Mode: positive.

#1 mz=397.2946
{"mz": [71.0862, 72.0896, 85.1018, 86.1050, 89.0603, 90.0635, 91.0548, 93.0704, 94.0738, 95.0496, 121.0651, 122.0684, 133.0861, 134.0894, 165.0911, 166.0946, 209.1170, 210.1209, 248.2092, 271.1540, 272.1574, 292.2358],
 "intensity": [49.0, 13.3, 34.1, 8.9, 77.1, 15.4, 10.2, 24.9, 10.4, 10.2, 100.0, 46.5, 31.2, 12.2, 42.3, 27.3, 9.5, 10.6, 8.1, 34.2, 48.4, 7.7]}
[M+H]+ of C23H40O5; a weak lead is nonoxynol 4, CCCCCCCCCc1ccc(OCCOCCOCCOCCO)cc1 or something close to it. It comes off at 776 s.
Peaks:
271.1540 C14H23O5+
209.1170 C12H17O3+
165.0911 C10H13O2+
121.0651 C8H9O+
95.0496 C6H7O+
93.0704 C7H9+
91.0548 C7H7+
85.1018 C6H13+
71.0862 C5H11+
Possible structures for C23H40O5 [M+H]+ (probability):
nonoxynol 4, CCCCCCCCCc1ccc(OCCOCCOCCOCCO)cc1 (0.28)
CCCCCCC(C)(C)c1ccc(OCCOCCOCCOCCO)cc1 (0.09)
none of these (0.63)

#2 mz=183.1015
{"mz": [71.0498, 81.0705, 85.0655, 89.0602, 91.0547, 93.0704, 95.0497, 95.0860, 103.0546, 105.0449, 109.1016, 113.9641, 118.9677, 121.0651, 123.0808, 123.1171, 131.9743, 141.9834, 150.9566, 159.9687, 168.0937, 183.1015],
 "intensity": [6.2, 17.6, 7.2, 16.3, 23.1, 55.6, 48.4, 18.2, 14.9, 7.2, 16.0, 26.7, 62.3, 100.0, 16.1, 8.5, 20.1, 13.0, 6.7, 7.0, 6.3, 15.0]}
Tentatively 2-(2-phenoxyethoxy)ethanol, OCCOCCOc1ccccc1 (C10H14O3, [M+H]+). It comes off at 781 s.
Peaks:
183.1015 precursor
123.0808 C8H11O+
121.0651 C8H9O+
109.1016 C8H13+
103.0546 C8H7+
95.0860 C7H11+
95.0497 C6H7O+
93.0704 C7H9+
91.0547 C7H7+
89.0602 C4H9O2+
85.0655 C5H9O+
81.0705 C6H9+
71.0498 C4H7O+
Possible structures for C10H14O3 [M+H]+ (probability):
2-(2-phenoxyethoxy)ethanol, OCCOCCOc1ccccc1 (0.66)
none of these (0.34)

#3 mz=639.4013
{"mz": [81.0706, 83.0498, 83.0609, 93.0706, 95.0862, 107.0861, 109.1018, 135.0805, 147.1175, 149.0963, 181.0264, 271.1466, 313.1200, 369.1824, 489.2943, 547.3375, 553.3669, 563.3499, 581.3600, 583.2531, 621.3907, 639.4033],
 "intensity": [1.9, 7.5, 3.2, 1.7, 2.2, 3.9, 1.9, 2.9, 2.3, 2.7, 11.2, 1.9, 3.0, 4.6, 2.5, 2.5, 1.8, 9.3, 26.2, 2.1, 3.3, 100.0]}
By mass alone: 149.0963 C10H13O+, 147.1175 C11H15+, 135.0805 C9H11O+, 109.1018 C8H13+, 107.0861 C8H11+, 95.0862 C7H11+, 93.0706 C7H9+, 83.0609 C4H7N2+, 83.0498 C5H7O+. It comes off at 784 s.

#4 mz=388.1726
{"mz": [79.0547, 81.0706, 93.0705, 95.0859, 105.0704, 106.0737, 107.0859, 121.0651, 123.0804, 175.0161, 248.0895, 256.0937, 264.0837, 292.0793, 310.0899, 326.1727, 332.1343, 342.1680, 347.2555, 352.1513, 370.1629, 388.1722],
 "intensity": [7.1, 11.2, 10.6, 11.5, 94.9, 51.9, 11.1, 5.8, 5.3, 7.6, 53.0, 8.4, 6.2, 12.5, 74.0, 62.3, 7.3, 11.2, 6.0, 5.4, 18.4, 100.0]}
C19H27NNaO6+; most likely C19H27NO6 as [M+Na]+. No structure assigned. A better scan would help confirm this. It comes off at 785 s.
Peaks:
388.1722 precursor
370.1629 C19H25NNaO5+
342.1680 C18H25NNaO4+
326.1727 C18H25NNaO3+
292.0793 C12H15NNaO6+
248.0895 C11H15NNaO4+
123.0804 C8H11O+
121.0651 C8H9O+
107.0859 C8H11+
105.0704 C8H9+
95.0859 C7H11+
93.0705 C7H9+
81.0706 C6H9+
79.0547 C6H7+
Possible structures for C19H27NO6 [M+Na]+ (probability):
Harzianic acid, CCCC=CC=CC(O)=C1C(=O)C(CC(O)(C(=O)O)C(C)C)N(C)C1=O (0.36)
none of these (0.64)

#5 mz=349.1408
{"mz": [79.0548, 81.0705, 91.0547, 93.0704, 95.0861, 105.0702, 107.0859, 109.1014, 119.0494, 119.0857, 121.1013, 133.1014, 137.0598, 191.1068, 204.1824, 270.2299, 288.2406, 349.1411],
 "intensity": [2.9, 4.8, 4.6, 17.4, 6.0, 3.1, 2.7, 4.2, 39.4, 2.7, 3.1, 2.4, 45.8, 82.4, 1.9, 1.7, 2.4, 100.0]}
By mass alone: 109.1014 C8H13+, 95.0861 C7H11+, 93.0704 C7H9+, 91.0547 C7H7+, 81.0705 C6H9+. Formula candidates: C15H26O7P+, score 0.42; C20H22NaO4+, score 0.10. It comes off at 786 s.

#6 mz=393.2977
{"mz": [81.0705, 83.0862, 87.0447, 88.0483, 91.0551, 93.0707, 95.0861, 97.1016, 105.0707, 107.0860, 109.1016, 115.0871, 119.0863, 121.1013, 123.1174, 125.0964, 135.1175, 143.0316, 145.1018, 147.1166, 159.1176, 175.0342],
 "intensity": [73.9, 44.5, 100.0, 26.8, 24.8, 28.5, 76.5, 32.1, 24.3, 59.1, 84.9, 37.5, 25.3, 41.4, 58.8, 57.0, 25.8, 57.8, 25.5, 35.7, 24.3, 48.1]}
Tentative composition C22H42NaO4+. The call may need more than this one scan. It comes off at 787 s.
Peaks:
159.1176 C12H15+
147.1166 C11H15+
145.1018 C11H13+
143.0316 C4H8NaO4+
135.1175 C10H15+
125.0964 C8H13O+
123.1174 C9H15+
121.1013 C9H13+
119.0863 C9H11+
109.1016 C8H13+
107.0860 C8H11+
105.0707 C8H9+
97.1016 C7H13+
95.0861 C7H11+
93.0707 C7H9+
91.0551 C7H7+
87.0447 C4H7O2+
83.0862 C6H11+
81.0705 C6H9+
Possible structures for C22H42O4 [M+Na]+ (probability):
Dioctyl adipate, CCCCCCCCOC(=O)CCCCC(=O)OCCCCCCCC (0.12)
Di(2-ethylhexyl) adipate, CCCCC(CC)COC(=O)CCCCC(=O)OCC(CC)CCCC (0.03)
none of these (0.85)

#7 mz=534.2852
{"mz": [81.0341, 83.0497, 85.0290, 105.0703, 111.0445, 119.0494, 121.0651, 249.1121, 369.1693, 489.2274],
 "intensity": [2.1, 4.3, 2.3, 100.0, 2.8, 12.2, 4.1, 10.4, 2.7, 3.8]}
Formula candidates: C32H40NO6+, score 0.82. If C32H40NO6+: fragments: 249.1121 C14H17O4+, 121.0651 C8H9O+, 119.0494 C8H7O+, 105.0703 C8H9+, 83.0497 C5H7O+. It comes off at 788 s.

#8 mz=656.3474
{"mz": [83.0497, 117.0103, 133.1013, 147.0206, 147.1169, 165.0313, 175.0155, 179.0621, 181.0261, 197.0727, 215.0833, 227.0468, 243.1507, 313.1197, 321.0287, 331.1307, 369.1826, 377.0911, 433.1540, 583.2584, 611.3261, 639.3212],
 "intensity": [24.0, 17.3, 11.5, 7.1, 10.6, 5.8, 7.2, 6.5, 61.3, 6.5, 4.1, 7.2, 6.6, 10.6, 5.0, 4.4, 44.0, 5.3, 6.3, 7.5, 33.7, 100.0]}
By mass alone: 147.1169 C11H15+, 133.1013 C10H13+, 83.0497 C5H7O+. It comes off at 790 s.

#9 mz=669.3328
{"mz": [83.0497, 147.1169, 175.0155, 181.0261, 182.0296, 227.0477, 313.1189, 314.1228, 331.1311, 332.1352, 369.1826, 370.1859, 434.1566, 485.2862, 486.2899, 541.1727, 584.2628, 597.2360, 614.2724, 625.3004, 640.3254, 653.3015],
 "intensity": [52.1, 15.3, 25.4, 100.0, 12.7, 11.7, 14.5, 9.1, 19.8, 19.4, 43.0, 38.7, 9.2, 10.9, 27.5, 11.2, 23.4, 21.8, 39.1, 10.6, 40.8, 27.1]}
By mass alone: 147.1169 C11H15+, 83.0497 C5H7O+. It comes off at 796 s.

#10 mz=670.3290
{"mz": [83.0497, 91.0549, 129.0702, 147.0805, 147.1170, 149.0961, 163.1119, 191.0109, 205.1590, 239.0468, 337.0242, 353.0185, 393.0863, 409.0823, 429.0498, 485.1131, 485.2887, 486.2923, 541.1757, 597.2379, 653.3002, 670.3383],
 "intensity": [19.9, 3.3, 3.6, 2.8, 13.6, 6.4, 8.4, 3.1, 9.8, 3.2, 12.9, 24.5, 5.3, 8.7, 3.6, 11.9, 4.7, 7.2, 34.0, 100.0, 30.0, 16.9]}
By mass alone: 163.1119 C11H15O+, 149.0961 C10H13O+, 147.1170 C11H15+, 83.0497 C5H7O+. It comes off at 802 s.

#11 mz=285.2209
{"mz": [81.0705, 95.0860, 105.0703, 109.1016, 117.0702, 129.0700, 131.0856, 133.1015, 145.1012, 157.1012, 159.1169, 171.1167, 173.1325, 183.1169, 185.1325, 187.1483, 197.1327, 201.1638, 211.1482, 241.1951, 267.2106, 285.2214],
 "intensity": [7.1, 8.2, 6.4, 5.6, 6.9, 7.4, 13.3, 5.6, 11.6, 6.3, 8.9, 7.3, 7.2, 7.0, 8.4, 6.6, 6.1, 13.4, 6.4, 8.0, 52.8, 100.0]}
Tentatively the lipid FA 20:5 (C20H30O2, [M+H-H2O]+). It comes off at 803 s.
Peaks:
285.2214 precursor
267.2106 C20H27+
241.1951 C18H25+
211.1482 C16H19+
201.1638 C15H21+
197.1327 C15H17+
187.1483 C14H19+
185.1325 C14H17+
183.1169 C14H15+
173.1325 C13H17+
171.1167 C13H15+
159.1169 C12H15+
157.1012 C12H13+
145.1012 C11H13+
133.1015 C10H13+
131.0856 C10H11+
129.0700 C10H9+
117.0702 C9H9+
109.1016 C8H13+
105.0703 C8H9+
95.0860 C7H11+
81.0705 C6H9+

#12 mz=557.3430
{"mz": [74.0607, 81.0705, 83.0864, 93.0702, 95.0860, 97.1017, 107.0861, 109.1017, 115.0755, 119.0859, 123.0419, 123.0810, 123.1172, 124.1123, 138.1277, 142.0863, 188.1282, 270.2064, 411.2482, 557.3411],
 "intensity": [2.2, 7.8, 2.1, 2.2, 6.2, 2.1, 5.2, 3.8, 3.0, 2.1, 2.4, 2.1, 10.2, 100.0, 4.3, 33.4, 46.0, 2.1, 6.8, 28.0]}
Formula candidates: C28H49N2O9+, score 0.61. If C28H49N2O9+: peaks explained: 188.1282 C9H18NO3+, 142.0863 C7H12NO2+, 138.1277 C9H16N+, 124.1123 C8H14N+, 123.1172 C9H15+, 107.0861 C8H11+, 95.0860 C7H11+, 81.0705 C6H9+. It comes off at 807 s.

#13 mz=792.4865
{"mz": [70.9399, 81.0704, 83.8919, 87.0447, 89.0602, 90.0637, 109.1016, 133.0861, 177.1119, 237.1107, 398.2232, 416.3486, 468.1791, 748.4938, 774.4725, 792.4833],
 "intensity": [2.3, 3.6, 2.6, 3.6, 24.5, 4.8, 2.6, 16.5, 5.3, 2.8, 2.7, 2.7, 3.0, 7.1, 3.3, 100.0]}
By mass alone: 133.0861 C6H13O3+, 109.1016 C8H13+, 89.0602 C4H9O2+, 87.0447 C4H7O2+, 81.0704 C6H9+. Possible markers: 133.0861 (polyethylene glycol unit), 89.0602 (polyethylene glycol unit). It comes off at 808 s.

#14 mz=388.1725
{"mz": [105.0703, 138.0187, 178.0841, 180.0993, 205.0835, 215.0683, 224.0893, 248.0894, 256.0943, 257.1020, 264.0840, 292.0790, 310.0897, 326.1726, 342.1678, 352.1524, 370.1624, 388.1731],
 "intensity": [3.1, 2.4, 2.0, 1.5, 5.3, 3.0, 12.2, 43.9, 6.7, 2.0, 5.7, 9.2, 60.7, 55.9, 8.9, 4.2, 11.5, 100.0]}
C19H27NNaO6+; most likely C19H27NO6 as [M+Na]+. No structure assigned. It comes off at 809 s.
Peaks:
388.1731 precursor
370.1624 C19H25NNaO5+
342.1678 C18H25NNaO4+
326.1726 C18H25NNaO3+
292.0790 C12H15NNaO6+
264.0840 C11H15NNaO5+
256.0943 C13H15NNaO3+
248.0894 C11H15NNaO4+
224.0893 C9H15NNaO4+
215.0683 C11H12NaO3+
205.0835 C10H14NaO3+
105.0703 C8H9+
Possible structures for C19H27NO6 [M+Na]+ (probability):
Harzianic acid, CCCC=CC=CC(O)=C1C(=O)C(CC(O)(C(=O)O)C(C)C)N(C)C1=O (0.44)
CCCC=CC=CC(O)=C1C(=O)NC(CC(O)(C(=O)O)C(C)CC)C1=O (in silico) (0.03)
none of these (0.53)

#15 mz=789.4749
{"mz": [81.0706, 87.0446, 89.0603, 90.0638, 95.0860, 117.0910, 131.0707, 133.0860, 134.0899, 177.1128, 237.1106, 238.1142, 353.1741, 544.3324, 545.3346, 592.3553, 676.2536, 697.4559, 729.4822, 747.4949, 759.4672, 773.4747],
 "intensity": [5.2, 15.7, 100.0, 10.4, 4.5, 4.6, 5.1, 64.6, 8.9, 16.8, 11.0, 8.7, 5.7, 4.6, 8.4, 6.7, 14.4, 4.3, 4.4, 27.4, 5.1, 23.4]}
[M+Na]+ of C42H70O12; a weak lead is COC1CC(CC2CCC(C)C(C(C)C(=O)O)O2)OC2(OC(C)(C3CCC(C)(C4OC(C5OC(O)(COC(C)=O)C(C)CC5C)CC4C)O3)CC2C)C1C or something close to it. Another ion of the same compound would help confirm this. It comes off at 809 s.
Peaks:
759.4672 C41H68NaO11+
729.4822 C39H69O12+
697.4559 C38H65O11+
545.3346 C28H49O10+
353.1741 C20H26NaO4+
237.1106 C11H18NaO4+
131.0707 C6H11O3+
117.0910 C6H13O2+
95.0860 C7H11+
87.0446 C4H7O2+
81.0706 C6H9+

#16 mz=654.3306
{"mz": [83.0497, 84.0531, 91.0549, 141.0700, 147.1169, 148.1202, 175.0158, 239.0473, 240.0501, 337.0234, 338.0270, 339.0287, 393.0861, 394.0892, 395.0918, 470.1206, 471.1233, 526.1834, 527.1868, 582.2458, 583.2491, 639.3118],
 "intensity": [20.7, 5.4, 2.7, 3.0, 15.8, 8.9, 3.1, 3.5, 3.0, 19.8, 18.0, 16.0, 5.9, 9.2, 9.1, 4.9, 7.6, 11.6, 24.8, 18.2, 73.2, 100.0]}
Tentative composition C33H54NO8P2+. A better scan would help confirm this. It comes off at 812 s.
Peaks:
639.3118 C32H51NO8P2+•
583.2491 C28H43NO8P2+•
393.0861 C15H23O8P2+
338.0270 C18H12O3P2+•
147.1169 C11H15+
83.0497 C5H7O+

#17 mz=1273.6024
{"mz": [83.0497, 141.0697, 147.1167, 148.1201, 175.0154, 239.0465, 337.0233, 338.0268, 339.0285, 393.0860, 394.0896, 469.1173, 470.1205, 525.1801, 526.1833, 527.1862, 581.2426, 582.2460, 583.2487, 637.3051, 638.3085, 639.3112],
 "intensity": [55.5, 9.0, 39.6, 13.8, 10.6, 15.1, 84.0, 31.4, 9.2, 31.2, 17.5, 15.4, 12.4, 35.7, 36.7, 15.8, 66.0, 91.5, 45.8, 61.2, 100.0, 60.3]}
The ion at 637.3051 would be the monomer if this is a proton-bound dimer. By mass alone: 147.1167 C11H15+, 83.0497 C5H7O+. It comes off at 814 s.

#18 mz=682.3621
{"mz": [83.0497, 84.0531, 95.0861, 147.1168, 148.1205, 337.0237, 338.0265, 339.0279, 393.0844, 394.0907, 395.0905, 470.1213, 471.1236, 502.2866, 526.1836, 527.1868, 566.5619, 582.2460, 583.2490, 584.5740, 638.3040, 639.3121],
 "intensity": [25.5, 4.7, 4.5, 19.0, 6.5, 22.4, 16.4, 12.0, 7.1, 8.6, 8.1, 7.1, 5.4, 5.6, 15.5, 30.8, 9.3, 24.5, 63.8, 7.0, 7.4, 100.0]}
By mass alone: 147.1168 C11H15+, 83.0497 C5H7O+. It comes off at 814 s.

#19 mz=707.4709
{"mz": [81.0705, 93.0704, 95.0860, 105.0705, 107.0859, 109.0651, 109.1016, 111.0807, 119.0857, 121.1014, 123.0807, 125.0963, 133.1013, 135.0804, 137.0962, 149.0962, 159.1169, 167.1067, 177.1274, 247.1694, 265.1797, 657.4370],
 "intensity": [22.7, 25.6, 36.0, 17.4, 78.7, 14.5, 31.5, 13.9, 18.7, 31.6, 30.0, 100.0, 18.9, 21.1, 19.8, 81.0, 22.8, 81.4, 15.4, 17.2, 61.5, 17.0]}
The ion is C40H67O10+. It comes off at 820 s.
Peaks:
657.4370 C39H61O8+
265.1797 C16H25O3+
247.1694 C16H23O2+
177.1274 C12H17O+
167.1067 C10H15O2+
159.1169 C12H15+
149.0962 C10H13O+
137.0962 C9H13O+
135.0804 C9H11O+
133.1013 C10H13+
125.0963 C8H13O+
123.0807 C8H11O+
121.1014 C9H13+
119.0857 C9H11+
111.0807 C7H11O+
109.1016 C8H13+
109.0651 C7H9O+
107.0859 C8H11+
105.0705 C8H9+
95.0860 C7H11+
93.0704 C7H9+
81.0705 C6H9+
Possible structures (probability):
Nigericin, COC1CC(CC2CCC(C)C(C(C)C(=O)O)O2)OC2(OC(C)(C3CCC(C)(C4OC(C5OC(O)(CO)C(C)CC5C)CC4C)O3)CC2C)C1C as [M+H-H2O]+ (0.30)
COC1CC(CC2CCC(C)C(C(C)C(=O)O)O2)OC2(OC(C)(C3CCC(C)(C4OC(C5OC(C=O)C(C)CC5C)CC4C)O3)CC2C)C1C as [M+H]+ (0.14)
Abierixin, COC1CC(CC(O)CCC(C)C=C(C)C(=O)O)OC2(OC(C)(C3CCC(C)(C4OC(C5OC(O)(CO)C(C)CC5C)CC4C)O3)CC2C)C1C as [M+H-H2O]+ (0.05)
none of these (0.51)

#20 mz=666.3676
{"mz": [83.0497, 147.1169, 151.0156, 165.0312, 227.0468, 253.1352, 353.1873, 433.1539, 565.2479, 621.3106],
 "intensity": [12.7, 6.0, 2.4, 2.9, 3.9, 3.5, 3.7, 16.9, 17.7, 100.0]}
Precursor loses C2H7N to 621.3106. By mass alone: 147.1169 C11H15+, 83.0497 C5H7O+. It comes off at 825 s.

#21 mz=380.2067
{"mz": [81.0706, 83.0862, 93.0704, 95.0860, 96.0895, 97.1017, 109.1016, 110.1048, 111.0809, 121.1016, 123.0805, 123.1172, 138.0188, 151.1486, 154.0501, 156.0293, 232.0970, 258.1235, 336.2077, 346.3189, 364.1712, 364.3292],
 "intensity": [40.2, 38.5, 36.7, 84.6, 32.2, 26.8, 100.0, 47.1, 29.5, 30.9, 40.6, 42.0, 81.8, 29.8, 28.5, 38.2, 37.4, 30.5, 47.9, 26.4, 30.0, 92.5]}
C20H30NO6+; most likely C20H29NO6 as [M+H]+. No structure assigned. It comes off at 826 s.
Peaks:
232.0970 C13H14NO3+
156.0293 C6H6NO4+
154.0501 C7H8NO3+
151.1486 C11H19+
138.0188 C6H4NO3+
123.1172 C9H15+
123.0805 C8H11O+
121.1016 C9H13+
111.0809 C7H11O+
109.1016 C8H13+
97.1017 C7H13+
95.0860 C7H11+
93.0704 C7H9+
83.0862 C6H11+
81.0706 C6H9+

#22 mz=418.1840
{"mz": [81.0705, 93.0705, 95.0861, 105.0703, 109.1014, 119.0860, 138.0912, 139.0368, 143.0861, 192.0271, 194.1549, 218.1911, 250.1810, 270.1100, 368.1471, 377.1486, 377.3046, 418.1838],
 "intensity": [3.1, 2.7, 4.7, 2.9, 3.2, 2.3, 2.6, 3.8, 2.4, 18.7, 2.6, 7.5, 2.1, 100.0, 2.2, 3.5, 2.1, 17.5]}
C20H29NNaO7+; most likely C20H29NO7 as [M+Na]+. No structure assigned. It comes off at 828 s.
Peaks:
418.1838 precursor
270.1100 C14H17NNaO3+
218.1911 C15H24N+
192.0271 C7H7NNaO4+
95.0861 C7H11+

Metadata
Species named by the depositors: Streptomyces
MS platform: Q Exactive
Extract: methanol
Project: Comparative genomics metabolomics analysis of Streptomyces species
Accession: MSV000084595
